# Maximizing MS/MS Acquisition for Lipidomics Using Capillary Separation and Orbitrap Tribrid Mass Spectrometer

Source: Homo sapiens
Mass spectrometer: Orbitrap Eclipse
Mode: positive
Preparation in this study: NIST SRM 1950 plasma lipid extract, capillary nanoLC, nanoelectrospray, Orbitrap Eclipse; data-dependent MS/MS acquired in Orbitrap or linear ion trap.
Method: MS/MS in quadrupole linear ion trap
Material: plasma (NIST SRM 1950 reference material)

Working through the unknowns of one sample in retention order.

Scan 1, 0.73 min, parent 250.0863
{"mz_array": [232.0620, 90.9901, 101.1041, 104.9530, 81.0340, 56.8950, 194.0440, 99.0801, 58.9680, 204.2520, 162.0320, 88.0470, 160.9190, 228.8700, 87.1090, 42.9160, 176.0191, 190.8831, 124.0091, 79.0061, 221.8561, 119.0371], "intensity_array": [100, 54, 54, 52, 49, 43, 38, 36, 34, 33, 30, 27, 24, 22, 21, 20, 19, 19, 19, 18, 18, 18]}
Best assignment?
Not annotated.

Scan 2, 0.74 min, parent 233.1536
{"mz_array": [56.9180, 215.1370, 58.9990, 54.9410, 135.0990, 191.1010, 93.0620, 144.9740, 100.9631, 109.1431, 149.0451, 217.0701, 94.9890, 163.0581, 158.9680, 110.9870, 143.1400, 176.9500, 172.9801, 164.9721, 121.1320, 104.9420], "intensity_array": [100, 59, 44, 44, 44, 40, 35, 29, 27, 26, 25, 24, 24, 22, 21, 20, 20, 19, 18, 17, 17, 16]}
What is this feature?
No confident match or formula.

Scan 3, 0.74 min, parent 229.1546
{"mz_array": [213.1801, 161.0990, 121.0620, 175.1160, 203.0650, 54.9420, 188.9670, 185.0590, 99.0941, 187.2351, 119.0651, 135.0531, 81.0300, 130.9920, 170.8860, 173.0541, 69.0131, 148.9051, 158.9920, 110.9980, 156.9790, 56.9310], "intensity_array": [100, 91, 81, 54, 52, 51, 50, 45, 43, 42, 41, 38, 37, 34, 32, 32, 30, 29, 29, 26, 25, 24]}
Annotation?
Tentative composition C11H21N2O3+. This scan alone may not settle the call. Much of the strong signal is not assigned to this ion.

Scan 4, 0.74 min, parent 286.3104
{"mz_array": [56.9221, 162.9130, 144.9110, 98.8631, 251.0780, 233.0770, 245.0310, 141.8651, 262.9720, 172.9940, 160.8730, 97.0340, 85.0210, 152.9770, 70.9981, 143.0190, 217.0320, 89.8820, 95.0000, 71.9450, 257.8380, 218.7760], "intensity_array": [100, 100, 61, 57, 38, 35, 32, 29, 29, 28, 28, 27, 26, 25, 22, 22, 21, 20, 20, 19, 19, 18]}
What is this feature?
Tentative composition C18H40NO+. Much of the strong signal is not assigned to this ion.

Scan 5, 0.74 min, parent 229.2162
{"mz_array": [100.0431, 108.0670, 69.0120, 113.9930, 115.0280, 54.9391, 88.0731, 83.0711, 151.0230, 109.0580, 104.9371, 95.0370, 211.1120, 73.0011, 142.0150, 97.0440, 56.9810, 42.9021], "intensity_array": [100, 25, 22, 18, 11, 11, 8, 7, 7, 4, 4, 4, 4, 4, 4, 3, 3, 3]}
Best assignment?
Tentative composition C14H29O2+. Much of the strong signal is not assigned to this ion.

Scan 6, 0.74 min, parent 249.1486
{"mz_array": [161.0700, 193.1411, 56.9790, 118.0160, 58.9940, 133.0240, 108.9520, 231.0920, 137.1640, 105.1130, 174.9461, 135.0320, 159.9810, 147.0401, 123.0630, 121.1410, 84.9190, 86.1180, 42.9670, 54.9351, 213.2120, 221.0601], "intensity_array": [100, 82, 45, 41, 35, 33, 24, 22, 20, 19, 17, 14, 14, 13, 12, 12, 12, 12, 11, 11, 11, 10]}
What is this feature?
Tentative composition C15H21O3+. Another ion of the same compound would help confirm this. Much of the strong signal is not assigned to this ion.

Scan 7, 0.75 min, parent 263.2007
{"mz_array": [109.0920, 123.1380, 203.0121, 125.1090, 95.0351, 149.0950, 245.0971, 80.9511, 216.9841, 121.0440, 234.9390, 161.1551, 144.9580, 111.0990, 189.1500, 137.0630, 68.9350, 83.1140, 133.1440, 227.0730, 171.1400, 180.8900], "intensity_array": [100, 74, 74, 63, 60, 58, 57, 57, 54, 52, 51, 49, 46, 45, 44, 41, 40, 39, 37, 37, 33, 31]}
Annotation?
Tentative composition C17H27O2+. Much of the strong signal is not assigned to this ion.

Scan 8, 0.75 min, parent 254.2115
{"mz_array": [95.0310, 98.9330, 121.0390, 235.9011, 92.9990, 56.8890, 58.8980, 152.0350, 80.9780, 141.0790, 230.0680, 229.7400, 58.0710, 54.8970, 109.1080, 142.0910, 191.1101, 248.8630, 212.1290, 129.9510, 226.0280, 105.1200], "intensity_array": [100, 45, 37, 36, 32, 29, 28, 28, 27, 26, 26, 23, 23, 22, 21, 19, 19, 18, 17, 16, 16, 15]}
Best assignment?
Tentative composition C15H28NO2+. Much of the strong signal is not assigned to this ion.

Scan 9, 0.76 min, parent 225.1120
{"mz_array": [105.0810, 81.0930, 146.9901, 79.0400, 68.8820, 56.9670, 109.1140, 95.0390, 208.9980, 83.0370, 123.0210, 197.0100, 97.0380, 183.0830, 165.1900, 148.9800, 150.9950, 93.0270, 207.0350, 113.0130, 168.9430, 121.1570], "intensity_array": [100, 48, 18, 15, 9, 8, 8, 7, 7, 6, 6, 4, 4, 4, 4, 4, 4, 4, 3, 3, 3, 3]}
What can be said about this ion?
Composition C12H17O4+; not identified further. This scan alone may not settle the call.

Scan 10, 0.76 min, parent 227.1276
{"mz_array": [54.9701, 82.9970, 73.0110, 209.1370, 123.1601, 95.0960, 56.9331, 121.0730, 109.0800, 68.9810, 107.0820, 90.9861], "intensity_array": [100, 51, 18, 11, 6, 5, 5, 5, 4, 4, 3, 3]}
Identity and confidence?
Composition C12H19O4+; not identified further. This scan alone may not settle the call. Much of the strong signal is not assigned to this ion.

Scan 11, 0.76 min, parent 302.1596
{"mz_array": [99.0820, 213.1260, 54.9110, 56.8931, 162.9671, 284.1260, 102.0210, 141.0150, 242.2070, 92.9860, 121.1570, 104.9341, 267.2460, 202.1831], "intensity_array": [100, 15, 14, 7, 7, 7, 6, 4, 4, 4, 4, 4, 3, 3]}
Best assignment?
Composition C14H24NO6+; not identified further. This scan alone may not settle the call. Much of the strong signal is not assigned to this ion.

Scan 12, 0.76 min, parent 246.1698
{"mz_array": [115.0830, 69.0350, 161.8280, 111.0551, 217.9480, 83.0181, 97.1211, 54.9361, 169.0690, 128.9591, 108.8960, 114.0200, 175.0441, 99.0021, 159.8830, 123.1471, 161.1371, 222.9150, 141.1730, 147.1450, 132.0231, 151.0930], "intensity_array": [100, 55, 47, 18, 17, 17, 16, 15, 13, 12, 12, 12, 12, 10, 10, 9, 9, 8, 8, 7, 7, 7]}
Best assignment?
Tentative composition C12H24NO4+. Much of the strong signal is not assigned to this ion.

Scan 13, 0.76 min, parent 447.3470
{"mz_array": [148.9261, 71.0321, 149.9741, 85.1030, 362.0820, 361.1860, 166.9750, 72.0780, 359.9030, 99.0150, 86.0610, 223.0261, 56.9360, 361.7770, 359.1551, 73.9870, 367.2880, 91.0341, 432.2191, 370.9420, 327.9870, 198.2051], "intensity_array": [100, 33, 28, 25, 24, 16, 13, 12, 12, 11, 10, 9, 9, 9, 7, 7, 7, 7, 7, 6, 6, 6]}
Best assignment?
Tentative composition C28H47O4+. Much of the strong signal is not assigned to this ion.

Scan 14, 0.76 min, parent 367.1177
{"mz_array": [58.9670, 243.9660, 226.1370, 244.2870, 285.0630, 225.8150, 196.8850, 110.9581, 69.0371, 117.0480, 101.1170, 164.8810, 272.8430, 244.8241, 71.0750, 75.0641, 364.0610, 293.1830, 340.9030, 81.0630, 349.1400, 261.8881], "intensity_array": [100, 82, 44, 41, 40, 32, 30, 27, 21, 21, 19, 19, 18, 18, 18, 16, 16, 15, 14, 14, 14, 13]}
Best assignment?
Not annotated.

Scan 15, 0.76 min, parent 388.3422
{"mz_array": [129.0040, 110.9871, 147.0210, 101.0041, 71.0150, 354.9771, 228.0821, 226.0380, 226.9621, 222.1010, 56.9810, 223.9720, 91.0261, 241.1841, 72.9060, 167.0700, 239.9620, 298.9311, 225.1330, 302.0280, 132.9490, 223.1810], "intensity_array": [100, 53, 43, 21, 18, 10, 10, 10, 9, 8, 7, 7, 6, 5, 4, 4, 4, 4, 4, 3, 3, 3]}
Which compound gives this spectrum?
Tentative composition C22H46NO4+. This scan alone may not settle the call. Much of the strong signal is not assigned to this ion.

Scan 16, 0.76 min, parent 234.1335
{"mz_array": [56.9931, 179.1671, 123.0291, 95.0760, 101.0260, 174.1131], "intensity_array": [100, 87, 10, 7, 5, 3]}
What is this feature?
Tentative composition C10H20NO5+. Much of the strong signal is not assigned to this ion.

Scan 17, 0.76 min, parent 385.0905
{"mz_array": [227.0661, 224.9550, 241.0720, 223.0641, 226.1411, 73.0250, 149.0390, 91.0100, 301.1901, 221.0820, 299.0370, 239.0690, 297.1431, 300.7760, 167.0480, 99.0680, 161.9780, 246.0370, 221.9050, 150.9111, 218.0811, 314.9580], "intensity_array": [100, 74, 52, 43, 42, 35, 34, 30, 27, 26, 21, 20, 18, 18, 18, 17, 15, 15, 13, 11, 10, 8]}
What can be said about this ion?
Reads as siloxane background ion. This scan alone may not settle the call.

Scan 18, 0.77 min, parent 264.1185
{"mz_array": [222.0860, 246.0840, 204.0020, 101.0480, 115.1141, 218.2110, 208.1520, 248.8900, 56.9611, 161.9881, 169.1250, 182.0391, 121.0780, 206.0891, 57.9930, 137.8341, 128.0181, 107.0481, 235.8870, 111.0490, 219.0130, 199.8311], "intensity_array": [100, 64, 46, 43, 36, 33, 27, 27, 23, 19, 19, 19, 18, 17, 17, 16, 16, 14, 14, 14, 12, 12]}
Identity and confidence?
Unassigned.

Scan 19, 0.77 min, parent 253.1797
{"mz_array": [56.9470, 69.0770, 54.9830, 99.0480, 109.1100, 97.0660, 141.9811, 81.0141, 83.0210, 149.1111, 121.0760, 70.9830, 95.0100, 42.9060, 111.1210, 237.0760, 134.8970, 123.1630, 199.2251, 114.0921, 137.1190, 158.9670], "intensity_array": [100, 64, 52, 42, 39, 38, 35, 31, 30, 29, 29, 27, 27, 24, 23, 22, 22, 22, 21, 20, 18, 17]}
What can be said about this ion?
Tentative composition C15H25O3+. Another ion of the same compound would help confirm this. Much of the strong signal is not assigned to this ion.

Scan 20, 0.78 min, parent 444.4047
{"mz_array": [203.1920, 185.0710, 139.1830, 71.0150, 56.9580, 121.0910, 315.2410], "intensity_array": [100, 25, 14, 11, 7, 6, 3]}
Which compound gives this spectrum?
Tentative composition C26H54NO4+. Much of the strong signal is not assigned to this ion.

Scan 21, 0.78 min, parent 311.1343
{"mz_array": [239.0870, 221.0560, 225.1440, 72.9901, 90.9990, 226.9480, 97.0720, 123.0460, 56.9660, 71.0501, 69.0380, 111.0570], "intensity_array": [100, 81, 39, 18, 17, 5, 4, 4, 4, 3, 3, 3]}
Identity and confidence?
Reads as siloxane background ion. This scan alone may not settle the call.

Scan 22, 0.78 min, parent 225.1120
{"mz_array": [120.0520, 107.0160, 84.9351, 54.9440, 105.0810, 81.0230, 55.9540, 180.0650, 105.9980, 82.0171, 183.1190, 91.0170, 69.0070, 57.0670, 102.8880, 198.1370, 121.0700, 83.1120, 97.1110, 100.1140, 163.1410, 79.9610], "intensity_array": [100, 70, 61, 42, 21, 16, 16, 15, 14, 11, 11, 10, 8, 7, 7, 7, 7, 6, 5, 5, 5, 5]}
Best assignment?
Composition C12H17O4+; not identified further. This scan alone may not settle the call. Much of the strong signal is not assigned to this ion.
